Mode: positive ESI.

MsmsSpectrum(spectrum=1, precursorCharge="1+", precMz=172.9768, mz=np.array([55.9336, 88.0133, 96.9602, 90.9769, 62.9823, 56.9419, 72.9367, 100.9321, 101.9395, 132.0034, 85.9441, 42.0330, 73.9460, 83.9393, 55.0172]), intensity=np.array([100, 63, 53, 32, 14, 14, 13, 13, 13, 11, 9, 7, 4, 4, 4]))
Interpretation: Reads as inorganic or metal-containing ion. Elutes at 3 s.

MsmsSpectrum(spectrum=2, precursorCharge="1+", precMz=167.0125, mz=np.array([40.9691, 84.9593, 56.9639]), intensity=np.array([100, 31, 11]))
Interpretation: Reads as inorganic or metal-containing ion. Elutes at 4 s.

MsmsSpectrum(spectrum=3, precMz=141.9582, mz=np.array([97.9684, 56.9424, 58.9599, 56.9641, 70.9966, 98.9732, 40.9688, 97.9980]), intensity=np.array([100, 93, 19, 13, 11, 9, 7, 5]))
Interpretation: Reads as inorganic or metal-containing ion. Elutes at 5 s.

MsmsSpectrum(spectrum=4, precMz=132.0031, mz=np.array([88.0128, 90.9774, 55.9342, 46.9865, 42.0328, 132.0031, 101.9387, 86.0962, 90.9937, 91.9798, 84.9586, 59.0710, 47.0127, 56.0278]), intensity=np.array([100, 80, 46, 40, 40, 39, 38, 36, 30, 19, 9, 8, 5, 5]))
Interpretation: Reads as salt cluster ion (C3H4NO2Na2+). This scan alone may not settle the call. Elutes at 7 s.

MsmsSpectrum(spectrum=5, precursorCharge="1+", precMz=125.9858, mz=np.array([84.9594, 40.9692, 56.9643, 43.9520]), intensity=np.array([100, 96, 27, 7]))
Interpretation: Reads as inorganic or metal-containing ion. Elutes at 12 s.

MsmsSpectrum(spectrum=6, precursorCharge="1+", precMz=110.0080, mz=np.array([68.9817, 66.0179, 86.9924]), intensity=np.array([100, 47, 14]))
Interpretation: Reads as magnesium adduct ion (MgC3H4NO2+). Elutes at 24 s.

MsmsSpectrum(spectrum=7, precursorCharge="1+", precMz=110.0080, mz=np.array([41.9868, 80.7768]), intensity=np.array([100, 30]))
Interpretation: Tentative composition CH4NO5+. This scan alone may not settle the call. Some main peaks are unassigned, so the spectrum may be mixed. Elutes at 24 s.

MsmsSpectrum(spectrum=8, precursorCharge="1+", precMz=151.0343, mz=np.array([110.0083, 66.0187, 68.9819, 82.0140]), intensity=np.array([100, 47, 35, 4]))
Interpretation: Tentative composition C3H7N2O5+. This ion alone may not settle the call. Elutes at 25 s.
Peaks: 110.0083 = CH4NO5+

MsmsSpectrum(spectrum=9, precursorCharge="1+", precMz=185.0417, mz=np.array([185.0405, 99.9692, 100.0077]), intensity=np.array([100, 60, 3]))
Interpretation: Tentative composition C6H10NaO5+. Possibly formed in the source. Elutes at 33 s.

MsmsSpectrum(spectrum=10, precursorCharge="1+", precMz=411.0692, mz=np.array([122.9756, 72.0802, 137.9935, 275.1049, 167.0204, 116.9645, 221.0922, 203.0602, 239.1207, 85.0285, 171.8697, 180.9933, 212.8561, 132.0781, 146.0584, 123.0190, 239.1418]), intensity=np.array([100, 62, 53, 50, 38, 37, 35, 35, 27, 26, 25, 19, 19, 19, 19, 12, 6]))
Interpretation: Fragments with one fitting formula: 85.0285 C4H5O2+, 72.0802 C4H10N+. Formula: undetermined. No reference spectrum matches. Elutes at 43 s.

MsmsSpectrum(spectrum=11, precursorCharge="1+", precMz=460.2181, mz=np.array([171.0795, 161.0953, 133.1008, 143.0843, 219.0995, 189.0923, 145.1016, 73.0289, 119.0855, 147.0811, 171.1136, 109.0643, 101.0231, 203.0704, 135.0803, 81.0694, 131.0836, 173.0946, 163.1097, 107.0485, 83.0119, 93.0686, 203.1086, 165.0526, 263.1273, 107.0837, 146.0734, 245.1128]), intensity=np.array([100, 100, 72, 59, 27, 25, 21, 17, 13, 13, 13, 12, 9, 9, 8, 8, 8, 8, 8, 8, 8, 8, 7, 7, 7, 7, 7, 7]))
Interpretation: Likely formula C21H30O10 ([M+NH4]+, ion C21H34NO10+). Elutes at 53 s.
Peaks: 73.0289 = C3H5O2+; 81.0694 = C6H9+; 83.0119 = C4H3O2+; 93.0686 = C7H9+; 101.0231 = C4H5O3+; 107.0485 = C7H7O+; 109.0643 = C7H9O+; 119.0855 = C9H11+; 133.1008 = C10H13+; 135.0803 = C9H11O+; 143.0843 = C11H11+; 145.1016 = C11H13+; 147.0811 = C10H11O+; 161.0953 = C11H13O+; 171.0795 = C12H11O+; 173.0946 = C12H13O+; 203.0704 = C12H11O3+; 219.0995 = C13H15O3+; 263.1273 = C15H19O4+

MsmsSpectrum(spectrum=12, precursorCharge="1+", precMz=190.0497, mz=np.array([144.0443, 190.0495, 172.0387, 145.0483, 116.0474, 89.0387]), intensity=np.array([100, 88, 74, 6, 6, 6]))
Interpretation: Likely Kynurenic acid, O=C(O)c1cc(=O)c2ccccc2[nH]1 (C10H7NO3, [M+H]+). Elutes at 61 s.
Candidates for C10H7NO3 [M+H]+, with the chance of each: Kynurenic acid, O=C(O)c1cc(=O)c2ccccc2[nH]1 77%; 8-hydroxy-2-quinolinecarboxylic acid, O=C(O)c1ccc2cccc(O)c2n1 4%; not listed 19%
Peaks: 89.0387 = C7H5+; 144.0443 = C9H6NO+; 172.0387 = C10H6NO2+; 190.0495 = C10H8NO3+ precursor

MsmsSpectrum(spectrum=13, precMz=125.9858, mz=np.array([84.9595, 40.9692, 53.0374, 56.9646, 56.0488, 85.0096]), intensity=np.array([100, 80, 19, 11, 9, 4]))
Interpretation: Reads as inorganic or metal-containing ion. Elutes at 63 s.

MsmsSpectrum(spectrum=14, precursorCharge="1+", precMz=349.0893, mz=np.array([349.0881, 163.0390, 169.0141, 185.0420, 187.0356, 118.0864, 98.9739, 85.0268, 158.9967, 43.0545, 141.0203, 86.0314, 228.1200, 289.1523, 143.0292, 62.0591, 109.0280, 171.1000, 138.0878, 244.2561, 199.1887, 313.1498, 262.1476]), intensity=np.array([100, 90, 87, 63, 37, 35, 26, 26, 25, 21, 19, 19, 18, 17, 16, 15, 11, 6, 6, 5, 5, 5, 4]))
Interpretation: Likely formula C15H18O8 ([M+Na]+, ion C15H18NaO8+). Elutes at 65 s.

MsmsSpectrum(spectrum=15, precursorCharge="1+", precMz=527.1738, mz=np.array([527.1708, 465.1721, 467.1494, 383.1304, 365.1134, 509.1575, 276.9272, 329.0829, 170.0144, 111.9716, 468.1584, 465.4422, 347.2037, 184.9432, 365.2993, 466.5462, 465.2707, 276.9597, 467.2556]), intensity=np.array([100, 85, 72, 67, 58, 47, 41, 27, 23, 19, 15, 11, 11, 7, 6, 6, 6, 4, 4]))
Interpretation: Tentative composition C22H32NaO13+. Elutes at 68 s.
Candidates for C22H32O13 [M+Na]+, with the chance of each: 5,6-O-Isopropylidee-phlorigidoside B, COC(=O)C1=COC(OC2OC(CO)C(O)C(O)C2O)C2C(C)(OC(C)=O)CC3OC(C)(C)OC132 10%; not listed 90%
Peaks: 329.0829 = C12H18NaO9+; 465.1721 = C21H30NaO10+; 467.1494 = C20H28NaO11+; 527.1708 = C22H32NaO13+ precursor

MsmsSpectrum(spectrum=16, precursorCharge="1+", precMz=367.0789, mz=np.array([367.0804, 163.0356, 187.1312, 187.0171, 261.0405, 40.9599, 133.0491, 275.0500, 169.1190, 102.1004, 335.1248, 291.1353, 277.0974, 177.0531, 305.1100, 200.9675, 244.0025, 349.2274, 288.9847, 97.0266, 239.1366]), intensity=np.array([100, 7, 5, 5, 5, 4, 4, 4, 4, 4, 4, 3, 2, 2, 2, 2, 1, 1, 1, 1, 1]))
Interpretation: Tentative composition C18H16NaO7+. Elutes at 73 s.

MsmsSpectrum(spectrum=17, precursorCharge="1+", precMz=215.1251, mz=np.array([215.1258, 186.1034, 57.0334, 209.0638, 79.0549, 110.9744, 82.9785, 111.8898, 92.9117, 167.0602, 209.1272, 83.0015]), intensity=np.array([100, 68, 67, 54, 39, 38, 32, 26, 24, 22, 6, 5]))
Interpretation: Formula: undetermined. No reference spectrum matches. Elutes at 76 s.

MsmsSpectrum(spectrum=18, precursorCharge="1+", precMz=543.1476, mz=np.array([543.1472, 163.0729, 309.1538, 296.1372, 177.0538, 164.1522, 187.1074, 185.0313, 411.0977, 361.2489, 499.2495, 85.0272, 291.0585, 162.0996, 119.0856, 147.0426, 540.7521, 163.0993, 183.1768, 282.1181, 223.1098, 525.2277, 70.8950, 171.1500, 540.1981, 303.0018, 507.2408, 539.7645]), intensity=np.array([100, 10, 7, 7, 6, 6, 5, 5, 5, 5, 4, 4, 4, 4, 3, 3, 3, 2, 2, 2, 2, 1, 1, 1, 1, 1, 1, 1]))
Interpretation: Tentative composition C25H28NaO12+. Elutes at 81 s.

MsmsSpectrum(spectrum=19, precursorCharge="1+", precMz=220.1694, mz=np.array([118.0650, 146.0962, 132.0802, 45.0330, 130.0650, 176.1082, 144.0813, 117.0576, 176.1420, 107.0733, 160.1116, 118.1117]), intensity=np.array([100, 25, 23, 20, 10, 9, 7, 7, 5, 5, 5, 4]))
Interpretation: Likely formula C14H21NO ([M+H]+, ion C14H22NO+). Elutes at 82 s.
Peaks: 45.0330 = C2H5O+; 118.0650 = C8H8N+; 132.0802 = C9H10N+; 146.0962 = C10H12N+; 160.1116 = C11H14N+; 176.1420 = C12H18N+

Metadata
Organism or sample type: Thapsia garganica
Preparation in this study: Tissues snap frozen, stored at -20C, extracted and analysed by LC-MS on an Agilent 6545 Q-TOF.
Title: Thapsia Chemical Defense
Keywords: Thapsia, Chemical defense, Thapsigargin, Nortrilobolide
